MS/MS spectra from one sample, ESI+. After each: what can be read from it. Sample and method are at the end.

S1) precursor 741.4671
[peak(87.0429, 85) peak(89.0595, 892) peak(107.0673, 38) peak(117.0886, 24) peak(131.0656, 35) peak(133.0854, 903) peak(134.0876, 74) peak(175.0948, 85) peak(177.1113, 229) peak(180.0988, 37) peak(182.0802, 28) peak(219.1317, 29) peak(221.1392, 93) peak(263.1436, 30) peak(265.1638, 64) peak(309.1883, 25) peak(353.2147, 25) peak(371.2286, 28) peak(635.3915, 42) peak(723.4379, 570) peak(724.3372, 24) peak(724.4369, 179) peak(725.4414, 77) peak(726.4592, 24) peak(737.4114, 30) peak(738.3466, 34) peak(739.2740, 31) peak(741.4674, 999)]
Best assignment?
Losses from the precursor: NH3 to 724.4369. Low-mass fragments fit 89.0595 C4H9O2+, 87.0429 C4H7O2+. RT = 3.1 min

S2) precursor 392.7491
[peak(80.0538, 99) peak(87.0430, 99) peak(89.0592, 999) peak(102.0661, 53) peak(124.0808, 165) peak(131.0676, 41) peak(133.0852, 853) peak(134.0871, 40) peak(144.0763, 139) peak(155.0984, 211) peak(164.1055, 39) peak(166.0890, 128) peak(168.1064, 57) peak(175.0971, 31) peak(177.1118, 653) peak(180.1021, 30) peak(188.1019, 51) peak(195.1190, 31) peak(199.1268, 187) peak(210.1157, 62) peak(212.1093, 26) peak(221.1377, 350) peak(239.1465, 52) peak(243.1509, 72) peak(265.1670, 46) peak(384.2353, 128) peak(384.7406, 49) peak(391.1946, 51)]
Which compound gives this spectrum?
Low-mass fragments fit 89.0592 C4H9O2+, 87.0430 C4H7O2+. RT = 3.2 min

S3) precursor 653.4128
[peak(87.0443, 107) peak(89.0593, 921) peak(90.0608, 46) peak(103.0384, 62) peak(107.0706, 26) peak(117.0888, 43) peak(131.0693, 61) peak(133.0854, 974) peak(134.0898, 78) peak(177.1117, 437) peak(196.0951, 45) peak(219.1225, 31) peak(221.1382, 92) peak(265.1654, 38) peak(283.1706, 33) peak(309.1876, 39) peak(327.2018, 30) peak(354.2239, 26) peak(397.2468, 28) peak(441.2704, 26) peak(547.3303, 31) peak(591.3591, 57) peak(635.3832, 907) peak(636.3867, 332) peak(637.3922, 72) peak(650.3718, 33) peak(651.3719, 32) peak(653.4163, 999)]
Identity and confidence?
Low-mass fragments fit 103.0384 C4H7O3+, 89.0593 C4H9O2+, 87.0443 C4H7O2+. RT = 3.0 min

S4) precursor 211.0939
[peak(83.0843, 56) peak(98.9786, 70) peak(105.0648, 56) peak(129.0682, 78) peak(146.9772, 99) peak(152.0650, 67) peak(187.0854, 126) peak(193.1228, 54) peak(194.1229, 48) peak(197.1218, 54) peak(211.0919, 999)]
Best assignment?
Composition C9H16NaO4+; not identified further. This ion alone may not settle the call. RT = 3.1 min

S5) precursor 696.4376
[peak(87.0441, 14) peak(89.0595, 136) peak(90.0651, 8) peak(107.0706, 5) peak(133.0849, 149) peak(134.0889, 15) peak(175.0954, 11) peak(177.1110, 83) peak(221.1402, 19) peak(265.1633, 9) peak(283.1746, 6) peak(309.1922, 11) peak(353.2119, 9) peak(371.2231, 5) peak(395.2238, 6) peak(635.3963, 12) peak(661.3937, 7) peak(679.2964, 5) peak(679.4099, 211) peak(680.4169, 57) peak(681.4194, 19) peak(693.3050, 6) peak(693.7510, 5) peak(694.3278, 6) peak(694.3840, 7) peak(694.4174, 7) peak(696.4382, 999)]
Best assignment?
[M+NH4]+ of C30H62O16, probably HO-PEG15-OH, OCCOCCOCCOCCOCCOCCOCCOCCOCCOCCOCCOCCOCCOCCOCCO. Class: Organooxygen compounds. Estimated probability 0.75. RT = 3.0 min.
Candidates for C30H62O16 [M+NH4]+, with the chance of each: HO-PEG15-OH, OCCOCCOCCOCCOCCOCCOCCOCCOCCOCCOCCOCCOCCOCCOCCO: 75%; none of these: 25%
Fragment ions: 696.4382 C30H66NO16+ (precursor); 679.4099 C30H63O16+ loss of NH3; 265.1633 C12H25O6+ (piece *CCOCCOCCOCCOCCOCCO); 177.1110 C8H17O4+ (piece *CCOCCOCCOCCO); 175.0954 C8H15O4+; 133.0849 C6H13O3+ (piece *CCOCCOCCO); 89.0595 C4H9O2+ (piece *CCOCCO); 87.0441 C4H7O2+

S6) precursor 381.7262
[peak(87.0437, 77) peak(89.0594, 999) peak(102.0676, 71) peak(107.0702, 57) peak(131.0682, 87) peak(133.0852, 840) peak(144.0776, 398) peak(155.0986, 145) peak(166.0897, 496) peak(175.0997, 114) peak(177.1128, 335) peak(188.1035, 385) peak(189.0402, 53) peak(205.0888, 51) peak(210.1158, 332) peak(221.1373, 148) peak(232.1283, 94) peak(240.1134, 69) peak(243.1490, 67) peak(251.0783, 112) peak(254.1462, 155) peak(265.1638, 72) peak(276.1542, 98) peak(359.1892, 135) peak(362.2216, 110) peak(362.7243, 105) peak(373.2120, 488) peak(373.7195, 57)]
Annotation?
Low-mass fragments fit 107.0702 C4H11O3+, 89.0594 C4H9O2+, 87.0437 C4H7O2+. RT = 3.1 min

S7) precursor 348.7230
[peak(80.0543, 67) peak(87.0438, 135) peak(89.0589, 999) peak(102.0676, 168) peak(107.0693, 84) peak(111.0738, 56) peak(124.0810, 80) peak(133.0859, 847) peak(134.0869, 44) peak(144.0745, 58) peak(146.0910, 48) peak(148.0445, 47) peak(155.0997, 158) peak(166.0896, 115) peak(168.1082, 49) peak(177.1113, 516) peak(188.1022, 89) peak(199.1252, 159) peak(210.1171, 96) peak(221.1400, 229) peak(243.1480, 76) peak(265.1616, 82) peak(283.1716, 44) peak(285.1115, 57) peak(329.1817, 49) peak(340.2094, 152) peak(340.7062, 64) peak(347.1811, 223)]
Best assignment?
Low-mass fragments fit 133.0859 C6H13O3+, 107.0693 C4H11O3+, 89.0589 C4H9O2+, 87.0438 C4H7O2+. RT = 3.1 min

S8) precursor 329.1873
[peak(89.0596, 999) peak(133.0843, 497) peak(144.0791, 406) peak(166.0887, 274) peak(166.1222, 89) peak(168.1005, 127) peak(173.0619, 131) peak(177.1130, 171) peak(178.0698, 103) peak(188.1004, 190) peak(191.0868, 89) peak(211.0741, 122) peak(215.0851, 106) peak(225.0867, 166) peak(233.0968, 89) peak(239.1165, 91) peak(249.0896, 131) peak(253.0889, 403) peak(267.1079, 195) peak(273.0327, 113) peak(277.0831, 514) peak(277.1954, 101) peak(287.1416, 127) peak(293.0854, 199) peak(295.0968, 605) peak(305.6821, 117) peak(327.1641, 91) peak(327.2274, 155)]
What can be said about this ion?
Tentative composition C19H25N2O3+. A better scan would help confirm this. Much of the strong signal is not assigned to this ion. RT = 3.0 min

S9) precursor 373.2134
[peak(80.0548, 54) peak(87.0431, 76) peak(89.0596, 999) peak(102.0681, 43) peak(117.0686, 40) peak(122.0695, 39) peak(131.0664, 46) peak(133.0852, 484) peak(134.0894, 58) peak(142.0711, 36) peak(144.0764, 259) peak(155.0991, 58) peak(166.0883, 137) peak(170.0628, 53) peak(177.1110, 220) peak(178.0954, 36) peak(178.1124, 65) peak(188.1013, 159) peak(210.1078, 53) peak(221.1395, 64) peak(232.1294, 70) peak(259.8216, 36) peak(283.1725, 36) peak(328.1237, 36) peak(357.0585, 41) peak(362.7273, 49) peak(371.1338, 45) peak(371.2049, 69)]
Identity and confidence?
Reads as magnesium adduct ion (MgC11H33N4O8+). Estimated probability 0.58. RT = 3.1 min

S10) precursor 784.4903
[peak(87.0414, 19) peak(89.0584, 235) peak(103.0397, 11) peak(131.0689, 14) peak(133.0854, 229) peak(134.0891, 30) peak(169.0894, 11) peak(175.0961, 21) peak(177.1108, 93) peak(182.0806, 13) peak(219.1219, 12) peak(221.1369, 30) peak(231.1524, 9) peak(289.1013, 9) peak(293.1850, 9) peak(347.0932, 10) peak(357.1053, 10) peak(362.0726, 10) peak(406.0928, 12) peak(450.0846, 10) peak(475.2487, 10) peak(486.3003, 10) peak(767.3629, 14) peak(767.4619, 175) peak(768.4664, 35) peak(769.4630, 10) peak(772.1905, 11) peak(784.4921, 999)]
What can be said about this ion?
[M+NH4]+ of C34H70O18, probably HO-PEG17-OH, OCCOCCOCCOCCOCCOCCOCCOCCOCCOCCOCCOCCOCCOCCOCCOCCOCCO. Class: Organooxygen compounds. Estimated probability 0.79. RT = 3.2 min.
Candidates for C34H70O18 [M+NH4]+, with the chance of each: HO-PEG17-OH, OCCOCCOCCOCCOCCOCCOCCOCCOCCOCCOCCOCCOCCOCCOCCOCCOCCO: 79%; none of these: 21%
Fragment ions: 784.4921 C34H74NO18+ (precursor); 767.4619 C34H71O18+ loss of NH3; 362.0726 C13H16NO11+; 289.1013 C23H13+; 221.1369 C10H21O5+ (piece *CCOCCOCCOCCOCCO); 219.1219 C10H19O5+; 182.0806 C9H12NO3+; 177.1108 C8H17O4+ (piece *CCOCCOCCOCCO); 175.0961 C8H15O4+; 133.0854 C6H13O3+ (piece *CCOCCOCCO); 131.0689 C6H11O3+; 89.0584 C4H9O2+ (piece *CCOCCO)

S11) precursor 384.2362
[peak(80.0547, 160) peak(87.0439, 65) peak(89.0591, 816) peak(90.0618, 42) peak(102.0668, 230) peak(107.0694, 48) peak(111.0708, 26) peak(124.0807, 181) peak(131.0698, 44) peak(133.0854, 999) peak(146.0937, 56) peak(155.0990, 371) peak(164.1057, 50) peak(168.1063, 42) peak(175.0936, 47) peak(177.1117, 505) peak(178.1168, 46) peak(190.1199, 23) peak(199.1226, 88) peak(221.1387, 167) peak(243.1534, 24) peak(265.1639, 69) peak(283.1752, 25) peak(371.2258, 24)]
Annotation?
Tentative composition C20H34NO6+. A better scan would help confirm this. Estimated probability 0.70. RT = 3.2 min.
Fragment ions: 265.1639 C12H25O6+; 221.1387 C10H21O5+; 177.1117 C8H17O4+; 164.1057 C10H14NO+; 133.0854 C6H13O3+; 131.0698 C6H11O3+; 107.0694 C4H11O3+; 89.0591 C4H9O2+; 87.0439 C4H7O2+

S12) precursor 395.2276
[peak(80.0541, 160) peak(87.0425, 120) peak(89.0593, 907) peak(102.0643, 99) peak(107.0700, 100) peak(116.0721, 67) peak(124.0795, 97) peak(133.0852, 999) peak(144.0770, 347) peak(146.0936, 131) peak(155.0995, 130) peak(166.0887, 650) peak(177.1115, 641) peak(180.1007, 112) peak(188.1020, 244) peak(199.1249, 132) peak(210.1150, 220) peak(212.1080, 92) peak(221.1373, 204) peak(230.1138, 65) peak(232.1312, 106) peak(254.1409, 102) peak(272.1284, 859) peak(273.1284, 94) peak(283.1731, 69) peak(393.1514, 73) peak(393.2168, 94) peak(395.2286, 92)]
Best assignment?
Tentative composition C18H35O9+. This ion alone may not settle the call. Estimated probability 0.50. RT = 3.2 min.
Fragment ions: 395.2286 C18H35O9+ (precursor); 283.1731 C12H27O7+; 221.1373 C10H21O5+; 177.1115 C8H17O4+; 133.0852 C6H13O3+; 107.0700 C4H11O3+; 89.0593 C4H9O2+

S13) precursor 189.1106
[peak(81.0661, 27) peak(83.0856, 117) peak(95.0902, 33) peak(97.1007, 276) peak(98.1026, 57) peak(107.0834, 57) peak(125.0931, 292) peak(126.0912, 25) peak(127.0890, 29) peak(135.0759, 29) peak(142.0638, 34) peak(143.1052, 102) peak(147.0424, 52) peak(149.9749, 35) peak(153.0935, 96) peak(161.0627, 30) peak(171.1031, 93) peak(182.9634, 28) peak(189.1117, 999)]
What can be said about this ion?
Losses from the precursor: CH2O2 to 143.1052, CH2O2 + H2O to 125.0931. Low-mass fragments fit 142.0638 C10H8N+, 126.0912 C7H12NO+, 97.1007 C7H13+, 83.0856 C6H11+. RT = 3.1 min

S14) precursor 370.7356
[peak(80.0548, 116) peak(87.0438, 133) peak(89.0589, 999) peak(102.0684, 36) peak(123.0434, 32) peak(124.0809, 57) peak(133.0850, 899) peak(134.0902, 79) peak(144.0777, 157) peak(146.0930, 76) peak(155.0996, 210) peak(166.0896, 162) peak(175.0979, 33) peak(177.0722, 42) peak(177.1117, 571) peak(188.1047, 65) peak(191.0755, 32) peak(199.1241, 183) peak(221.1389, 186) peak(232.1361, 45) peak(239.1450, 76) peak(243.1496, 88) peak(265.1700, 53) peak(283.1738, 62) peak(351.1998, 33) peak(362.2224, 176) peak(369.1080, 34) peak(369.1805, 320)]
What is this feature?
Low-mass fragments fit 89.0589 C4H9O2+, 87.0438 C4H7O2+. RT = 3.1 min

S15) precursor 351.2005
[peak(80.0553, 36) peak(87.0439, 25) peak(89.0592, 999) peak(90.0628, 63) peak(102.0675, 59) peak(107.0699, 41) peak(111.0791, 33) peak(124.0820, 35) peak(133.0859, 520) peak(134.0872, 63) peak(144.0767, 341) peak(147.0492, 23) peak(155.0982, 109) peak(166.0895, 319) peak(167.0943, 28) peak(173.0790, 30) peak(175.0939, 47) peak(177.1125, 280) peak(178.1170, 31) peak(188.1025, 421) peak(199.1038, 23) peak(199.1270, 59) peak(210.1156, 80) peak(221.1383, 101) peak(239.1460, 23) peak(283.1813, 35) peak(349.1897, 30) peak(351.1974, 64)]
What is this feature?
C16H31O8+; most likely C16H30O8 as [M+H]+. No structure assigned. A better scan would help confirm this. Estimated probability 0.71. RT = 3.1 min.
Fragment ions: 351.1974 C16H31O8+ (precursor); 221.1383 C10H21O5+; 177.1125 C8H17O4+; 133.0859 C6H13O3+; 107.0699 C4H11O3+; 89.0592 C4H9O2+

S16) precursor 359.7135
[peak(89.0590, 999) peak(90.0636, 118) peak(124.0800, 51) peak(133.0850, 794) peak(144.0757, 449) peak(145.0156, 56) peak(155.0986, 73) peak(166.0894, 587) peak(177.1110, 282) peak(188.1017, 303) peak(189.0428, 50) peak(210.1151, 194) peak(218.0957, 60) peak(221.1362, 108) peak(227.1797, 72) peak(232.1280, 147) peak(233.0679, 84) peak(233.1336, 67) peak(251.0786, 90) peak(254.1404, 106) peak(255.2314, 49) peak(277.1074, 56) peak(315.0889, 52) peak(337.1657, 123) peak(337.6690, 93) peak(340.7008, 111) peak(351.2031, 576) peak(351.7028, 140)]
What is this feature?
Low-mass fragments fit 144.0757 C5H10N3O2+, 89.0590 C4H9O2+. RT = 3.1 min

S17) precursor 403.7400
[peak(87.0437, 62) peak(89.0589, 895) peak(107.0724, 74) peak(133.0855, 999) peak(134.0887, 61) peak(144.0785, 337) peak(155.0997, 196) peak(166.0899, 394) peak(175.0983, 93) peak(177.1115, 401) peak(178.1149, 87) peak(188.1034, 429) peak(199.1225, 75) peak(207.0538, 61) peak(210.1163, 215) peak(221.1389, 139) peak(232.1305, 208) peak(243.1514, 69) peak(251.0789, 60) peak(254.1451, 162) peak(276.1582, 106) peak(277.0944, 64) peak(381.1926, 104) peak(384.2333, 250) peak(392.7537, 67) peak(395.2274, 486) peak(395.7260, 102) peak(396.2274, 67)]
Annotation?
Low-mass fragments fit 89.0589 C4H9O2+, 87.0437 C4H7O2+. RT = 3.2 min

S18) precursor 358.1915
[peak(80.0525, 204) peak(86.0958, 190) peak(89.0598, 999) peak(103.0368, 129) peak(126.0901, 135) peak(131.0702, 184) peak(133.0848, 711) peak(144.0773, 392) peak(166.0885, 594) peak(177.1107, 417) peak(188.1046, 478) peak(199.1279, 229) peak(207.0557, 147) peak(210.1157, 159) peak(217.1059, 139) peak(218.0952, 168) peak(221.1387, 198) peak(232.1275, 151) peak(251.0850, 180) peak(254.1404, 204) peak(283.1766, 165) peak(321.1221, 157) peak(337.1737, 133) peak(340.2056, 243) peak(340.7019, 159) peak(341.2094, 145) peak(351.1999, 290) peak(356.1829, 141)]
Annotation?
Low-mass fragments fit 131.0702 C6H11O3+, 89.0598 C4H9O2+, 86.0958 C5H12N+. RT = 3.1 min

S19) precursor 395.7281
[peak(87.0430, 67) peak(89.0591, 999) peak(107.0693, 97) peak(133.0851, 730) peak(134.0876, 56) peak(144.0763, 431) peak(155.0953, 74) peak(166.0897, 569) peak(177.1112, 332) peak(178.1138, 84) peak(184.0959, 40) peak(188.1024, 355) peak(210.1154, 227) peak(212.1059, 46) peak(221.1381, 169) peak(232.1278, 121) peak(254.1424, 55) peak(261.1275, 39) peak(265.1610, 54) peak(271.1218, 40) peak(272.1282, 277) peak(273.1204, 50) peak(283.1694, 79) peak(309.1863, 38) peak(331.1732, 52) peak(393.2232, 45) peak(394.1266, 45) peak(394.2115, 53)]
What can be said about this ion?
Low-mass fragments fit 107.0693 C4H11O3+, 89.0591 C4H9O2+, 87.0430 C4H7O2+. RT = 3.2 min

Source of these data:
Source: Homo sapiens
MS platform: maXis
Study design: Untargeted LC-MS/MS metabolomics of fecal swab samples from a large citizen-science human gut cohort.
Run details: clinical group: healthy; extract: 90% ethanol, resuspended in 50% methanol; material: feces
Project: AmericanGut3K dataset
